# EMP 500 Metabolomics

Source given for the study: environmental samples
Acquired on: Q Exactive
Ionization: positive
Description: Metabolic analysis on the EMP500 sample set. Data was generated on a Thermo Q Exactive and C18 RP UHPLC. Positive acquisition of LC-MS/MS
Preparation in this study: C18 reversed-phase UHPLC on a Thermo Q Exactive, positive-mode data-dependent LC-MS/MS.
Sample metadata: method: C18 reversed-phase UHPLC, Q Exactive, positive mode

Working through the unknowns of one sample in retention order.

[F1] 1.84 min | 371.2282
70.0654	5
73.0286	6	C3H5O2+
73.0651	1
86.0963	1
87.0442	6	C4H7O2+
89.0597	100	C4H9O2+ (piece *CCOCCO)
90.0630	2
95.0490	1
99.0440	1
107.0704	2
112.0869	3
123.0806	1
131.0703	2
133.0858	55	C6H13O3+ (piece *CCOCCOCCO)
134.0891	1
177.1122	11	C8H17O4+ (piece *CCOCCOCCOCCO)
210.1488	2
221.1382	1
239.1752	1
327.2008	4	C14H31O8+ (C2H4O lost)
353.2067	1
Interpretation: Likely Octaethylene glycol, OCCOCCOCCOCCOCCOCCOCCOCCO (C16H34O9, [M+H]+). Class: Organooxygen compounds.
Ranked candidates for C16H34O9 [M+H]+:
  Octaethylene glycol, OCCOCCOCCOCCOCCOCCOCCOCCO (0.73)
  something else (0.27)

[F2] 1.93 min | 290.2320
83.0492	18	C5H7O+
93.0698	9	C7H9+
99.0440	25	C5H7O2+
99.0804	9	C6H11O+
101.0596	6	C5H9O2+
109.1013	12	C8H13+
125.0596	7	C7H9O2+
125.0963	6	C8H13O+
127.0753	100	C7H11O2+
133.1011	14	C10H13+
135.0802	6	C9H11O+
151.1115	9	C10H15O+
153.0909	29	C9H13O2+
169.0861	7
173.1323	10	C13H17+
191.1069	6
191.1429	14	C13H19O+ (C2H13NO3 lost)
195.1017	15
209.1536	38	C13H21O2+ (C2H11NO2 lost)
237.1119	25
255.1227	17
273.1327	7
Interpretation: Ion formula probably C15H32NO4+.

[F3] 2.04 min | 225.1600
71.0494	5	C4H7O+
95.0491	6	C6H7O+
95.0854	3	C7H11+
99.0440	13	C5H7O2+
107.0854	5	C8H11+
119.0855	6	C9H11+
121.1011	5	C9H13+
123.0803	9	C8H11O+
125.0961	3	C8H13O+
137.0960	5	C9H13O+ (C3H8N2O lost)
139.1226	4	C8H15N2+ (C4H6O2 lost)
147.1166	3	C11H15+ (CH6N2O2 lost)
149.0960	11	C10H13O+ (C2H8N2O lost)
161.0961	5	C11H13O+ (CH8N2O lost)
161.1323	3
165.1386	7	C10H17N2+ (C2H4O2 lost)
167.1065	4	C10H15O2+ (C2H6N2 lost)
189.1272	4
193.1335	67	C11H17N2O+ (CH4O lost)
194.1368	4
207.1360	13
225.1599	100	C12H21N2O2+ precursor
Interpretation: Likely formula C12H20N2O2 ([M+H]+, ion C12H21N2O2+). This scan alone may not settle the call.
Ranked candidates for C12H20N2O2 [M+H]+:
  8-(1-methylimidazol-2-yl)octanoic acid, Cn1ccnc1CCCCCCCC(=O)O (0.28)
  9-(1H-imidazol-2-yl)nonanoic acid, O=C(O)CCCCCCCCc1ncc[nH]1 (0.03)
  something else (0.69)

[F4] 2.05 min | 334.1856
69.0337	15	C4H5O+
69.0702	9	C5H9+
85.0285	32	C4H5O2+
95.0854	17	C7H11+
97.0284	11	C5H5O2+
99.0440	16	C5H7O2+
127.0389	26	C6H7O3+
136.0618	44
137.0594	9	C8H9O2+
137.0962	9	C9H13O+
145.0497	9	C6H9O4+
154.1226	37	C9H16NO+
155.1066	37	C9H15O2+
162.0764	9	C6H12NO4+
166.0863	14	C9H12NO2+
167.0702	10	C9H11O3+
172.1331	100	C9H18NO2+
194.0811	13
317.0913	30
318.0961	26
319.1018	9
334.1854	28	C15H28NO7+ precursor
Interpretation: Ion formula probably C15H28NO7+.

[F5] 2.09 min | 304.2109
71.0494	40	C4H7O+
81.0701	36	C6H9+
95.0855	46	C7H11+
97.0647	43	C6H9O+
99.0440	100	C5H7O2+
101.0596	31	C5H9O2+
107.0855	52	C8H11+
123.0803	28	C8H11O+
125.0597	29	C7H9O2+
125.0959	95	C8H13O+
127.0752	28	C7H11O2+
137.0596	62	C8H9O2+
143.1068	47	C8H15O2+
155.1064	29	C9H15O2+
162.0912	46	C10H12NO+
163.1117	46	C11H15O+
164.0702	39	C9H10NO2+
167.0702	37	C9H11O3+
176.1181	33
249.1845	37
251.1282	32
269.1367	33
Interpretation: Tentatively the lipid CAR 8:0;O (C15H29NO5, [M+H]+). This scan alone may not settle the call.

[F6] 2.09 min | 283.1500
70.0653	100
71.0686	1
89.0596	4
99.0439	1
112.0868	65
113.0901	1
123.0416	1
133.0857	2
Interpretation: By mass alone: 112.0868 C5H10N3+, 70.0653 C4H8N+. Possible markers: 70.0653 (proline immonium).

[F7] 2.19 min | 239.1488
73.0286	7	C3H5O2+
87.0440	3
89.0597	100	C4H9O2+
95.0491	3
95.0603	3
95.0855	3
96.0681	3
107.0703	3
109.0648	4
123.0804	3
133.0859	36	C6H13O3+
134.0966	15
151.0965	3
153.0911	5	C9H13O2+ (CH10O4 lost)
177.1122	4
179.1061	3
179.1543	7
195.1226	7	C8H19O5+ (C2H4O lost)
197.1292	3
207.1492	76
208.1524	4
221.1658	11
Interpretation: Tentatively pentaethylene glycol, OCCOCCOCCOCCOCCO or a related isomer (C10H22O6, [M+H]+).
Ranked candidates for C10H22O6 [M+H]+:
  pentaethylene glycol, OCCOCCOCCOCCOCCO (0.43)
  something else (0.57)

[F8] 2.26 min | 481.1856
122.0360	1
137.0597	100	C8H9O2+
138.0630	4
151.0390	1
161.0597	4
167.0703	3
221.0595	2
225.0911	2
237.0908	2
253.0854	2
259.0965	2
265.0854	8	C17H13O3+
267.1012	2
277.0854	2
283.0959	1
285.1114	10	C17H17O4+
297.1114	11	C18H17O4+
309.1127	1
401.1386	1
421.1642	3
433.1644	2
447.3463	1
Interpretation: Likely formula C27H28O8 ([M+H]+, ion C27H29O8+).
